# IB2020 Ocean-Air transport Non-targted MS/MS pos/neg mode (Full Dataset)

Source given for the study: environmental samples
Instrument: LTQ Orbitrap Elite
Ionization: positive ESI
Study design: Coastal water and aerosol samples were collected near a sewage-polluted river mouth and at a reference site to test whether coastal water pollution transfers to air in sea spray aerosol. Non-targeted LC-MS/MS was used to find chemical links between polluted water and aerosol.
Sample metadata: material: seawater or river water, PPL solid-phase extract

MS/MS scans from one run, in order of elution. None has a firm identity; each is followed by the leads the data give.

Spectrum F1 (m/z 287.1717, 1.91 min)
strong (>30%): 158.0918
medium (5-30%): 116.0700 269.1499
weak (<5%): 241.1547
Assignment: C12H23N4O4+; most likely C12H22N4O4 as [M+H]+. No structure assigned. Class: Carboxylic acids and derivatives. Estimated probability 0.74.
Peak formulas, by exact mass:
116.0700 C5H10NO2+
158.0918 C6H12N3O2+

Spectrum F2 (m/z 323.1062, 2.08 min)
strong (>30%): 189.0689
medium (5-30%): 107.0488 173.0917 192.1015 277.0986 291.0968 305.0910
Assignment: Ion formula probably C15H19N2O4S+. Estimated probability 0.66.
Peak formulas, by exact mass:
107.0488 C7H7O+
173.0917 C7H13N2O3+
189.0689 C7H13N2O2S+
192.1015 C11H14NO2+
277.0986 C14H17N2O2S+ (loss of CH2O2)

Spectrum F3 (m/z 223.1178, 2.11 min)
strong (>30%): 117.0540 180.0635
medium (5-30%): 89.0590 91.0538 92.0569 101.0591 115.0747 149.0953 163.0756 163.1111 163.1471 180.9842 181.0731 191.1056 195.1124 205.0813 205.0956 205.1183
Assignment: C9H19O6+; most likely C9H18O6 as [M+H]+. No structure assigned. Estimated probability 0.76.
Peak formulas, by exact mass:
89.0590 C4H9O2+
91.0538 C7H7+
101.0591 C5H9O2+
115.0747 C6H11O2+
117.0540 C5H9O3+
Candidates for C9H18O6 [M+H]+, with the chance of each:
methyl 2-[2-[2-(2-hydroxyethoxy)ethoxy]ethoxy]acetate, COC(=O)COCCOCCOCCO 0.08
2-[2-(2-hydroxyethoxy)ethoxy]ethyl 2-methoxyacetate, COCC(=O)OCCOCCOCCO 0.04
something else 0.88

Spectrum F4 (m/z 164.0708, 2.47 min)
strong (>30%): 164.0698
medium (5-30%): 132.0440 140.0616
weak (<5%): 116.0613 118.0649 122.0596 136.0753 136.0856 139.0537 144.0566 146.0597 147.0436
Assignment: Ion formula probably C9H10NO2+. Estimated probability 0.83.
Peak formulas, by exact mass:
118.0649 C8H8N+ (loss of CH2O2)
122.0596 C7H8NO+ (loss of C2H2O)
132.0440 C8H6NO+ (loss of CH4O)
136.0753 C8H10NO+ (loss of CO)
146.0597 C9H8NO+ (loss of H2O)
147.0436 C9H7O2+ (loss of NH3)
164.0698 C9H10NO2+ precursor
Candidates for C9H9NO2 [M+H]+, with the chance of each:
O=C1CCc2cc(O)ccc2N1 0.06
7-Hydroxy-3,4-dihydrocarbostyril, O=C1CCc2ccc(O)cc2N1 0.06
5-hydroxy-3,4-dihydro-2(1h)-quinolinone, O=C1CCc2c(O)cccc2N1 0.06
something else 0.82

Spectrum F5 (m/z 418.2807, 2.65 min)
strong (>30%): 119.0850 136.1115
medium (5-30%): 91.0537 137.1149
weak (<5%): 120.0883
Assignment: Ranked ion formulas (unconfirmed): C21H40NO7+ (score 0.78, explains 75%). Assuming C21H40NO7+: peaks explained: 119.0850 C9H11+, 91.0537 C7H7+.

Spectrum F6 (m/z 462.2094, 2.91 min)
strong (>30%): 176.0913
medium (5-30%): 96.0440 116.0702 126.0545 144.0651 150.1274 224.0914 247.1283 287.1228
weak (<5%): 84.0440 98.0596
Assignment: C19H32N3O10+; most likely C19H31N3O10 as [M+H]+. No structure assigned. Class: Carboxylic acids and derivatives. Estimated probability 0.78.
Peak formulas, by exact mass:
84.0440 C4H6NO+
96.0440 C5H6NO+
98.0596 C5H8NO+
116.0702 C5H10NO2+
126.0545 C6H8NO2+
144.0651 C6H10NO3+
150.1274 C10H16N+
176.0913 C7H14NO4+
224.0914 C11H14NO4+
247.1283 C10H19N2O5+
287.1228 C12H19N2O6+

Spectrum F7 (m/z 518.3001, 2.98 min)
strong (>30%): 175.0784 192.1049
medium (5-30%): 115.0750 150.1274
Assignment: Fragments with one fitting formula: 150.1274 C10H16N+, 115.0750 C6H11O2+.

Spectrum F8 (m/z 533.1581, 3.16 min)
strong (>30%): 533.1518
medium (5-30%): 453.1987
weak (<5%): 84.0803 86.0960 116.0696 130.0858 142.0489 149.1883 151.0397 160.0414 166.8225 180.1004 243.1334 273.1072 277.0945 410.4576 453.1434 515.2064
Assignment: Losses from the precursor: SO3 to 453.1987. Fragments with one fitting formula: 142.0489 C6H8NO3+, 130.0858 C6H12NO2+, 84.0803 C5H10N+.

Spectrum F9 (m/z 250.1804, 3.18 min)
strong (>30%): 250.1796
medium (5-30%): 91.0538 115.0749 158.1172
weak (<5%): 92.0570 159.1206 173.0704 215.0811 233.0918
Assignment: C15H24NO2+; most likely C15H24NO2 as [M]+. No structure assigned. Estimated probability 0.73.
Peak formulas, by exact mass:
91.0538 C7H7+
115.0749 C6H11O2+
158.1172 C8H16NO2+ (loss of C7H8)
250.1796 C15H24NO2+ precursor
Candidates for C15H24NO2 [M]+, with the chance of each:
COC(=O)CCCC[N+](C)(C)Cc1ccccc1 (in silico) 0.08
C[N+](C)(CCCCCC(=O)O)Cc1ccccc1 (in silico) 0.03
benzyl-dimethyl-(3-propanoyloxypropyl)azanium, CCC(=O)OCCC[N+](C)(C)Cc1ccccc1 0.03
something else 0.86

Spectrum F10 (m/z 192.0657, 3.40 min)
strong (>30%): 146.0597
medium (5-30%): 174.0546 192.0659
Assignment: Tentatively (2-oxo-2,3-dihydro-1H-indol-3-yl)acetic acid, O=C(O)CC1C(O)=Nc2ccccc21 (C10H9NO3, [M+H]+). Class: Indoles and derivatives. Estimated probability 0.52.
Peak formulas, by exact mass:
146.0597 C9H8NO+ (loss of CH2O2)
174.0546 C10H8NO2+ (loss of H2O)
192.0659 C10H10NO3+ precursor
Candidates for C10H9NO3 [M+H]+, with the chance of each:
(2-oxo-2,3-dihydro-1H-indol-3-yl)acetic acid, O=C(O)CC1C(O)=Nc2ccccc21 0.52
5-hydroxyindole-3-acetic acid, O=C(O)Cc1c[nH]c2ccc(O)cc12 0.03
something else 0.45

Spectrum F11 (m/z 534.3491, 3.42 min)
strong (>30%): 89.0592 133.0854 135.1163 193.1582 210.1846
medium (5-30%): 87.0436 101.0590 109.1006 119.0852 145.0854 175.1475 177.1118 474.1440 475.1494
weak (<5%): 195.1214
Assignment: Ion formula C23H52NO12+; adduct and structure open. This scan alone may not settle the call. Estimated probability 0.93.
Peak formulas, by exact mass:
87.0436 C4H7O2+
89.0592 C4H9O2+
101.0590 C5H9O2+
109.1006 C8H13+
119.0852 C9H11+
133.0854 C6H13O3+
135.1163 C10H15+
145.0854 C7H13O3+
175.1475 C13H19+
177.1118 C8H17O4+
193.1582 C13H21O+
195.1214 C8H19O5+
210.1846 C13H24NO+

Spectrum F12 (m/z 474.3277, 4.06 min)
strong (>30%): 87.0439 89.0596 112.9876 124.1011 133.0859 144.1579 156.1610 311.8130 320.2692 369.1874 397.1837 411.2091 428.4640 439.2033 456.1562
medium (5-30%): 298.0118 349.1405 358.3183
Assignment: Ion formula C21H48NO10+; adduct and structure open. This scan alone may not settle the call.

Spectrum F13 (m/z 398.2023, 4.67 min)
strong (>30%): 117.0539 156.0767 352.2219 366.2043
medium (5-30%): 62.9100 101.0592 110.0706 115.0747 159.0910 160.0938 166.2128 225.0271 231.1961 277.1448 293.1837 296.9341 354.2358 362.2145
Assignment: Fragments with one fitting formula: 159.0910 C10H11N2+, 117.0539 C5H9O3+, 115.0747 C6H11O2+, 110.0706 C5H8N3+, 101.0592 C5H9O2+.

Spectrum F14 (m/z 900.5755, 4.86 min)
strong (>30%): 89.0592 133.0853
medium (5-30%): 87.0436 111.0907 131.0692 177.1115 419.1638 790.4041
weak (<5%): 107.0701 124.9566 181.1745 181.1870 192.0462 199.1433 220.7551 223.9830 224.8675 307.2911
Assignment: Ion formula probably C40H86NO20+. Estimated probability 0.51.
Peak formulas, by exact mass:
87.0436 C4H7O2+
89.0592 C4H9O2+
107.0701 C4H11O3+
131.0692 C6H11O3+
133.0853 C6H13O3+
177.1115 C8H17O4+

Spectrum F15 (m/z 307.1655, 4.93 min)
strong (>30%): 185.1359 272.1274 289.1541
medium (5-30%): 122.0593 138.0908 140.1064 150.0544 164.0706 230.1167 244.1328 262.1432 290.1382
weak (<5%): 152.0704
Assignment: Losses from the precursor: NH3 to 290.1382, H2O to 289.1541, H2O + NH3 to 272.1274. Fragments with one fitting formula: 140.1064 C8H14NO+, 138.0908 C8H12NO+, 122.0593 C7H8NO+.

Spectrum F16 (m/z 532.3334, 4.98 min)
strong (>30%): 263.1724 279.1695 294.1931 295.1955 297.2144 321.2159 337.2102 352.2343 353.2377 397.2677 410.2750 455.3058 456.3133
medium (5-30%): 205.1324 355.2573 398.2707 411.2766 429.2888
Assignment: Ion formula C23H50NO12+; adduct and structure open. This scan alone may not settle the call.

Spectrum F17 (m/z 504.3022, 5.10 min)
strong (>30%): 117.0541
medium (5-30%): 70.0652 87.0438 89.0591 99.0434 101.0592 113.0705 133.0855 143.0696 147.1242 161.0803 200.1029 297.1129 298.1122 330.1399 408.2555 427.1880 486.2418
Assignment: Ion formula probably C21H46NO12+. Estimated probability 0.61.
Peak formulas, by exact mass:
70.0652 C4H8N+
87.0438 C4H7O2+
89.0591 C4H9O2+
99.0434 C5H7O2+
101.0592 C5H9O2+
117.0541 C5H9O3+
133.0855 C6H13O3+
143.0696 C7H11O3+
161.0803 C7H13O4+
Candidates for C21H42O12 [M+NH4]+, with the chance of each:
O=C(O)CCOCCOCCOCCOCCOCCOCCOCCOCCOCCO 0.09
COC(=O)COCCOCCOCCOCCOCCOCCOCCOCCOCCO 0.05
something else 0.86

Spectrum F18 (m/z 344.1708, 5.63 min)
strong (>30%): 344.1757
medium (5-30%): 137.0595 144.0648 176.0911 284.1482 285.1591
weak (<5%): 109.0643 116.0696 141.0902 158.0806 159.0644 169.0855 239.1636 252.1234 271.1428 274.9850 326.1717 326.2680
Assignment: Ranked ion formulas (unconfirmed): C16H26NO7+ (score 0.38, explains 58%). Losses from the precursor: C2H4O2 to 284.1482, C8H13NO5 to 141.0902. Fragments with one fitting formula: 169.0855 C9H13O3+, 159.0644 C7H11O4+, 158.0806 C7H12NO3+, 144.0648 C6H10NO3+, 141.0902 C8H13O2+, 137.0595 C8H9O2+, 109.0643 C7H9O+.

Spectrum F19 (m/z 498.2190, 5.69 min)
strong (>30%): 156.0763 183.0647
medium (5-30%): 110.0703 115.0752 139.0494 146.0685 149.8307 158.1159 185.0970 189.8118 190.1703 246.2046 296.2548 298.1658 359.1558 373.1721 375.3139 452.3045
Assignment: Fragments with one fitting formula: 156.0763 C6H10N3O2+, 139.0494 C6H7N2O2+, 115.0752 C6H11O2+.

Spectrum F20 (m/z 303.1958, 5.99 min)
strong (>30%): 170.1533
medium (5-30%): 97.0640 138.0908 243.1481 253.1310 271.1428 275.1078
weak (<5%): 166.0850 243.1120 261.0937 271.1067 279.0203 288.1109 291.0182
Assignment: Fragments with one fitting formula: 170.1533 C10H20NO+, 138.0908 C8H12NO+, 97.0640 C6H9O+.

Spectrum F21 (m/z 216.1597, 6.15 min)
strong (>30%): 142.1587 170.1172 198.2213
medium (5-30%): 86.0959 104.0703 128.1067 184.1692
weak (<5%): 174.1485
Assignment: Ion formula C11H22NO3+; adduct and structure open.

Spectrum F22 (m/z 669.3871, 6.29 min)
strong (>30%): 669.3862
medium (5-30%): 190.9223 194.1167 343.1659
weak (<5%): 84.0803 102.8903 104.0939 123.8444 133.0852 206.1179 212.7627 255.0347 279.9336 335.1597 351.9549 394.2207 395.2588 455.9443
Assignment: Ion formula probably C36H53N4O8+. This scan alone may not settle the call.

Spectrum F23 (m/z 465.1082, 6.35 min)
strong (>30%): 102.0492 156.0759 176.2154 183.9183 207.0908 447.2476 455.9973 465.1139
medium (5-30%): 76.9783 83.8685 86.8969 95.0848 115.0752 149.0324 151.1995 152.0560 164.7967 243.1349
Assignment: Fragments with one fitting formula: 156.0759 C6H10N3O2+, 115.0752 C6H11O2+, 95.0848 C7H11+.

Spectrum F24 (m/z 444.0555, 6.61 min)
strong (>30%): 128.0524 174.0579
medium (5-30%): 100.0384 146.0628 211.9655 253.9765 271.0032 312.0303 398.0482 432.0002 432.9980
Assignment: [M+H]+ of C18H19Cl2N3O4S, probably Cc1onc(-c2c(Cl)cccc2Cl)c1C(=O)NCC1NC(C(=O)O)C(C)(C)S1. Class: Carboxylic acids and derivatives. Estimated probability 0.74.
Peak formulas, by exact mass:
100.0384 C4H6NO2+
128.0524 C6H10NS+
146.0628 C6H12NOS+
174.0579 C7H12NO2S+
211.9655 C9H4Cl2NO+
271.0032 C11H9Cl2N2O2+
312.0303 C15H14Cl2O3+•
398.0482 C17H18Cl2N3O2S+ (loss of CH2O2)
Candidates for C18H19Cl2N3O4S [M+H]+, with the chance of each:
Cc1onc(-c2c(Cl)cccc2Cl)c1C(=O)NCC1NC(C(=O)O)C(C)(C)S1 0.74
something else 0.26

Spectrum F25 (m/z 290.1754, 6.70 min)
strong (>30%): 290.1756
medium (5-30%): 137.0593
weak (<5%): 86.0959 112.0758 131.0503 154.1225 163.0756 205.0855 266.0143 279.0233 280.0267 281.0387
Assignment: Ion formula probably C17H24NO3+. Estimated probability 0.62.
Peak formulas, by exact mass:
86.0959 C5H12N+
112.0758 C6H10NO+
137.0593 C8H9O2+
154.1225 C9H16NO+
163.0756 C10H11O2+
205.0855 C12H13O3+ (loss of C5H11N)
290.1756 C17H24NO3+ precursor
